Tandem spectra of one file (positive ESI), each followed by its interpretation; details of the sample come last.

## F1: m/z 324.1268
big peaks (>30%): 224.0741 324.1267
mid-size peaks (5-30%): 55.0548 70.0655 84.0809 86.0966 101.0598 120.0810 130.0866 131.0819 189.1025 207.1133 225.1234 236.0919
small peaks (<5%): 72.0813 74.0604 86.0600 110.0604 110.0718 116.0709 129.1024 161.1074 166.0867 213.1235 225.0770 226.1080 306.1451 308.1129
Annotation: Fragments with one fitting formula: 166.0867 C9H12NO2+, 131.0819 C5H11N2O2+, 130.0866 C6H12NO2+, 129.1024 C6H13N2O+, 120.0810 C8H10N+, 116.0709 C5H10NO2+, 110.0718 C5H8N3+, 110.0604 C6H8NO+, 101.0598 C5H9O2+, 86.0966 C5H12N+, 86.0600 C4H8NO+, 84.0809 C5H10N+, 74.0604 C3H8NO+, 72.0813 C4H10N+, 70.0655 C4H8N+, 55.0548 C4H7+. Formula: undetermined. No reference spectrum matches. It comes off at 81 s.

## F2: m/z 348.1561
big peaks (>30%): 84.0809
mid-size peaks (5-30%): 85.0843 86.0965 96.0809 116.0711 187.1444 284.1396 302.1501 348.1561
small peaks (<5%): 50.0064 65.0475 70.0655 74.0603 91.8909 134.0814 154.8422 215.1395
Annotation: Mass differences fit CH2O2 to 302.1501. Ranked ion formulas (unconfirmed): C17H22N3O5+ (score 0.86, explains 79%). Top candidate: [M+H]+ of C17H21N3O5. If C17H22N3O5+: peaks explained: 302.1501 C16H20N3O3+, 284.1396 C16H18N3O2+, 116.0711 C5H10NO2+, 96.0809 C6H10N+, 86.0965 C5H12N+, 84.0809 C5H10N+. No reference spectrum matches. It comes off at 98 s.

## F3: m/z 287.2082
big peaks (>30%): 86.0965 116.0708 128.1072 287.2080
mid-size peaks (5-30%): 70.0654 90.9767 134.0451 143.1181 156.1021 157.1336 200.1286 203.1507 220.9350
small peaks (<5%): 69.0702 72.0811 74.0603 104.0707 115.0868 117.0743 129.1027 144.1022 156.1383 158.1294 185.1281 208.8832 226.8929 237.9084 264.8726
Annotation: Fragments with one fitting formula: 157.1336 C8H17N2O+, 156.1021 C8H14NO2+, 143.1181 C7H15N2O+, 128.1072 C7H14NO+, 116.0708 C5H10NO2+, 86.0965 C5H12N+, 70.0654 C4H8N+. Ranked ion formulas (unconfirmed): C13H27N4O3+ (score 0.38, explains 76%). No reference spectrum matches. It comes off at 105 s.

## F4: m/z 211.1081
big peaks (>30%): 89.0598 [C4H9O2+] 147.0921 [C9H11N2+ (CH2O2 + H2O lost)] 151.1233 165.1026 [C9H13N2O+ (CH2O2 lost)] 193.0977 [C10H13N2O2+ (H2O lost)] 193.1343 194.1182 211.1078 [precursor]
mid-size peaks (5-30%): 70.0654 [C4H8N+] 73.9145 80.9482 84.9598 86.0967 [C5H12N+] 87.0442 [C4H7O2+] 98.0602 [C5H8NO+] 100.1083 122.0968 [C8H12N+ (C2H3NO3 lost)] 124.0761 [C7H10NO+ (C3H5NO2 lost)] 150.0915 [C9H12NO+ (CH3NO2 lost)] 166.0865 [C9H12NO2+ (CH3NO lost)] 166.1231 169.0974 [C8H13N2O2+ (C2H2O lost)] 175.0870 [C10H11N2O+ (2 H2O lost)] 176.7852 177.0556 194.0815 [C10H12NO3+ (NH3 lost)] 194.1377 195.1231
Annotation: Best ion formula, uncertain: C10H15N2O3+. (p = 0.78). It comes off at 95 s.

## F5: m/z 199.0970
big peaks (>30%): 93.0700 [C7H9+] 125.0964 [C8H13O+ (C2H2O3 lost)] 128.9510 135.0807 [C9H11O+ (CH2O2 + H2O lost)] 135.9458 153.0913 [C9H13O2+ (CH2O2 lost)] 158.9615 163.0754 [C10H11O2+ (2 H2O lost)]
mid-size peaks (5-30%): 55.0184 [C3H3O+] 55.9349 74.0967 79.0544 [C6H7+] 88.9685 91.0543 [C7H7+] 106.9921 107.0493 [C7H7O+ (C3H8O3 lost)] 107.0857 [C8H11+ (C2H4O4 lost)] 115.9796 117.0701 [C9H9+ (CH6O4 lost)] 121.0649 [C8H9O+ (C2H6O3 lost)] 125.0029 131.9745 145.0651 [C10H9O+ (3 H2O lost)] 146.9618 158.0031 159.9694 176.9722 181.0862 [C10H13O3+ (H2O lost)]
Annotation: Likely formula C10H14O4 ([M+H]+, ion C10H15O4+). (p = 0.80). It comes off at 118 s.

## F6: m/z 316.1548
big peaks (>30%): 86.0965 [C5H12N+] 116.0708 [C5H10NO2+] 173.1288 316.1545 [precursor]
mid-size peaks (5-30%): 55.0547 [C4H7+] 70.0655 [C4H8N+] 101.0598 [C5H9O2+] 117.0741 157.1339 185.0839 199.1811 201.1239 216.1021 [C13H14NO2+] 227.1755 285.1368
small peaks (<5%): 60.0448 72.0812 84.0809 87.0554 87.0999 128.1073 134.0814 136.0763 174.1318 203.1390 216.1228 [C10H18NO4+] 284.1736 311.3845
Annotation: Composition C18H22NO4+; not identified further. This scan alone may not settle the call. (p = 0.96). It comes off at 99 s.

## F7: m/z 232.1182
big peaks (>30%): 86.0965 [C5H12N+] 130.0502 [C5H8NO3+] 146.1179 [C7H16NO2+ (C3H2O3 lost)] 148.0607 [C5H10NO4+ (C5H8O lost)]
mid-size peaks (5-30%): 57.0703 [C4H9+] 60.0448 [C2H6NO+] 70.0655 [C4H8N+] 72.0810 [C4H10N+] 84.0446 [C4H6NO+] 85.0650 [C5H9O+] 99.0441 [C5H7O2+] 102.0551 [C4H8NO2+] 115.0756 [C6H11O2+] 115.0868 131.0534 133.0763 151.0756 [C9H11O2+ (CH7NO3 lost)] 164.0706 [C9H10NO2+ (CH8O3 lost)] 173.1288 179.0708 [C10H11O3+ (2 H2O + NH3 lost)] 197.0812 [C10H13O4+ (H2O + NH3 lost)] 208.9552 214.1440 215.0916 [C10H15O5+ (NH3 lost)] 232.1174 [precursor]
small peaks (<5%): 84.9598 97.0650 [C6H9O+] 149.0642
Annotation: Likely formula C10H17NO5 ([M+H]+, ion C10H18NO5+). This scan alone may not settle the call. (p = 0.92). It comes off at 105 s.
Candidates for C10H17NO5 [M+H]+, with the chance of each: CC(C)CC(=O)NC(CCC(=O)O)C(=O)O: 14% | 2-(2-methylbutanoylamino)pentanedioic acid, CCC(C)C(=O)NC(CCC(=O)O)C(=O)O: 3% | something else: 83%

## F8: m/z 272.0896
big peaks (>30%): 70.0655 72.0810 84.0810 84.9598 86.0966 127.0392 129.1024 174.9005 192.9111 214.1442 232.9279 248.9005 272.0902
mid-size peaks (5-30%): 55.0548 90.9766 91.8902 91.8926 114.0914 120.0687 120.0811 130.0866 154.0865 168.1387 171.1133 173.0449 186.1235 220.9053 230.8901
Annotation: Fragments with one fitting formula: 173.0449 C7H9O5+, 154.0865 C8H12NO2+, 130.0866 C6H12NO2+, 129.1024 C6H13N2O+, 127.0392 C6H7O3+, 120.0811 C8H10N+, 114.0914 C6H12NO+, 86.0966 C5H12N+, 84.0810 C5H10N+, 72.0810 C4H10N+, 70.0655 C4H8N+, 55.0548 C4H7+. Formula: undetermined. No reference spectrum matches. It comes off at 113 s.

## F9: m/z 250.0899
big peaks (>30%): 150.0375 [C8H8NS+] 250.0898 [precursor]
mid-size peaks (5-30%): 55.0548 [C4H7+] 101.0598 [C5H9O2+] 137.0601 [C8H9O2+] 155.0706 204.1025 [C12H14NO2+ (CH2S lost)] 233.0843
small peaks (<5%): 59.0496 [C3H7O+] 72.0812 83.0493 [C5H7O+] 86.0966 [C5H12N+] 109.0650 134.0968 [C9H12N+] 138.0531 151.0408 154.0843 173.0811 176.1072 [C11H14NO+ (C2H2OS lost)] 222.9609 224.9279 226.9230 231.1136 232.0972
Annotation: Likely formula C13H16NO2S ([M]+, ion C13H16NO2S+). (p = 0.84). It comes off at 79 s.
Candidates for C13H16NO2S [M]+, with the chance of each: 5-(2-methyl-1,3-benzothiazol-3-ium-3-yl)pentanoic acid, Cc1sc2ccccc2[n+]1CCCCC(=O)O: 48% | something else: 52%

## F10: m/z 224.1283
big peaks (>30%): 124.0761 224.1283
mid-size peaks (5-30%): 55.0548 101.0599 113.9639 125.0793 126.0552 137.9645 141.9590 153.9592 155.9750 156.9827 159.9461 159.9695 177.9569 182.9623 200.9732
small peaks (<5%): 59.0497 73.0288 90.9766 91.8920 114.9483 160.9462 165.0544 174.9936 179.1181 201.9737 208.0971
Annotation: Composition C12H18NO3+; not identified further. It comes off at 101 s.

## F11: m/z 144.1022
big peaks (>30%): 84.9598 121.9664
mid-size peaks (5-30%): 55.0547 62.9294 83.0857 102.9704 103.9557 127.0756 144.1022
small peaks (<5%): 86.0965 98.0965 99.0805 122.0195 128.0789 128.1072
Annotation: Best ion formula, uncertain: C7H14NO2+. Some main peaks are unassigned, so the spectrum may be mixed. It comes off at 91 s.

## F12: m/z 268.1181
big peaks (>30%): 101.0598 [C5H9O2+] 164.1072 [C10H14NO+] 227.1390 268.1181 [precursor]
mid-size peaks (5-30%): 55.0547 [C4H7+] 70.0655 [C4H8N+] 83.0493 [C5H7O+] 84.0809 [C5H10N+] 86.0965 [C5H12N+] 126.0553 [C6H8NO2+] 130.0865 [C6H12NO2+] 150.0553 [C8H8NO2+] 168.0480 168.0655 [C8H10NO3+] 181.1335 182.1178 [C10H16NO2+ (C3H2O3 lost)] 206.1183 [C12H16NO2+ (CH2O3 lost)] 250.1075 [C13H16NO4+ (H2O lost)] 251.1392
small peaks (<5%): 70.9341 91.8919 105.0091 121.8966 131.9531 147.0091 163.1240 221.2081 263.3188
Annotation: Likely formula C13H17NO5 ([M+H]+, ion C13H18NO5+). (p = 0.72). It comes off at 108 s.

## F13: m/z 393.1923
big peaks (>30%): 120.0810 [C8H10N+] 146.0604 [C9H8NO+] 317.1287 [C20H17N2O2+ (C2H8N2O lost)] 376.1658 [C22H22N3O3+ (NH3 lost)]
mid-size peaks (5-30%): 72.0812 [C4H10N+] 86.0965 [C5H12N+] 148.0607 149.0236 [C8H5O3+] 150.0271 172.0760 [C11H10NO+] 189.1029 [C11H13N2O+] 219.1491 [C13H19N2O+] 231.1127 [C13H15N2O2+] 233.1653 [C14H21N2O+] 275.0816 [C17H11N2O2+] 288.0899 [C18H12N2O2+•] 302.1045 318.1324 377.1690 393.1929 [precursor]
small peaks (<5%): 70.0655 [C4H8N+] 84.0810 91.8925 232.1156 247.1439 [C14H19N2O2+] 289.0968 289.1340 378.1715
Annotation: Best ion formula, uncertain: C22H25N4O3+. (p = 0.74). It comes off at 98 s.
Candidates for C22H21N3O3 [M+NH4]+, with the chance of each: COc1ccc2[nH]c(C=C3C(=O)Nc4ccccc43)c(CCNC(C)=O)c2c1 (in silico): 17% | something else: 83%

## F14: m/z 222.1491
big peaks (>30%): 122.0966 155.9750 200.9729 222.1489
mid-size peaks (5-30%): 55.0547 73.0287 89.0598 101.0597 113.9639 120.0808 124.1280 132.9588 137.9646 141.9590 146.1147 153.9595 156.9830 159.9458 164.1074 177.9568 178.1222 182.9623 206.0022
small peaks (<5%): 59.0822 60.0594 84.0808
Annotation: Composition C13H20NO2+; not identified further. It comes off at 90 s.

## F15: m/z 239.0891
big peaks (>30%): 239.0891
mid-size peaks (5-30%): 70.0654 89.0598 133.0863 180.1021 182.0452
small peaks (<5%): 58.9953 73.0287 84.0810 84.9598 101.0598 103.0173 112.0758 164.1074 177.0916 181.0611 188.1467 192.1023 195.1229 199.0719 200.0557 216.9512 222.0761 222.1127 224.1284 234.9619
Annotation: Fragments with one fitting formula: 133.0863 C6H13O3+, 101.0598 C5H9O2+, 89.0598 C4H9O2+, 84.0810 C5H10N+, 73.0287 C3H5O2+, 70.0654 C4H8N+. Formula: undetermined. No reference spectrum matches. It comes off at 118 s.

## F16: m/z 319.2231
big peaks (>30%): 84.0810 [C5H10N+] 86.0966 [C5H12N+] 159.0918 [C10H11N2+] 265.1913 [C15H25N2O2+ (3 H2O lost)] 303.0968
mid-size peaks (5-30%): 55.0547 [C4H7+] 69.0702 [C5H9+] 70.0654 [C4H8N+] 101.0599 [C5H9O2+] 110.0716 111.0442 [C6H7O2+] 130.0656 [C9H8N+] 130.0867 [C6H12NO2+] 132.0812 [C9H10N+] 143.1183 [C7H15N2O+] 144.0810 [C10H10N+] 164.1072 [C10H14NO+] 170.0603 181.1339 187.1808 [C10H23N2O+] 201.1028 266.1948 302.1211 319.2223 [precursor]
small peaks (<5%): 60.0449 [C2H6NO+] 88.0394 [C3H6NO2+] 109.1504 170.1542 [C10H20NO+]
Annotation: Best ion formula, uncertain: C15H31N2O5+. The call may need more than this one scan. (p = 0.58). It comes off at 79 s.

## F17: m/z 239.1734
big peaks (>30%): 89.0598 239.1732 [precursor]
mid-size peaks (5-30%): 73.0288 [C3H5O2+] 84.9599 108.0445 126.0551 133.0863 166.0506 179.0715 194.0817 195.1229 216.9505 222.1125 222.1235 234.9620
small peaks (<5%): 52.9807 74.0877 137.0603 138.0918 [C8H12NO+] 153.1941 162.8143 193.0989 222.0770
Annotation: Likely formula C11H24N2O2 ([M+Na]+, ion C11H24N2NaO2+). This ion alone may not settle the call. (p = 0.87). It comes off at 95 s.

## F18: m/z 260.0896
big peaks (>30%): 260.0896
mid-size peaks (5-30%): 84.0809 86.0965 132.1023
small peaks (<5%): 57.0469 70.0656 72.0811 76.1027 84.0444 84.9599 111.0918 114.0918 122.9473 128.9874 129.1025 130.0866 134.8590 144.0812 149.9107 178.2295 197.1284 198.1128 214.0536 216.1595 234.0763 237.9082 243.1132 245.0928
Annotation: Composition C12H15NNaO4+; not identified further. This ion alone may not settle the call. It comes off at 80 s.

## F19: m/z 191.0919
big peaks (>30%): 87.0442 [C4H7O2+] 162.0551
mid-size peaks (5-30%): 69.0338 [C4H5O+] 105.0548 [C4H9O3+ (C4H6O2 lost)] 105.9631 107.9600 149.9531 163.0584
small peaks (<5%): 59.0496 69.0702 [C5H9+] 88.0475 115.0756 123.9645 128.0195 137.0964 175.0793
Annotation: Likely formula C8H14O5 ([M+H]+, ion C8H15O5+). (p = 0.75). It comes off at 122 s.

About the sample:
Sample origin: Homo sapiens
Mass spectrometer: Q Exactive
Preparation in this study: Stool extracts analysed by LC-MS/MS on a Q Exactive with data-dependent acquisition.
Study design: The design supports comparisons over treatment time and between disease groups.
Clinical group: ulcerative colitis
Material: feces
Time: week 14
Study: Untargeted Metabolomics Samples UCSD
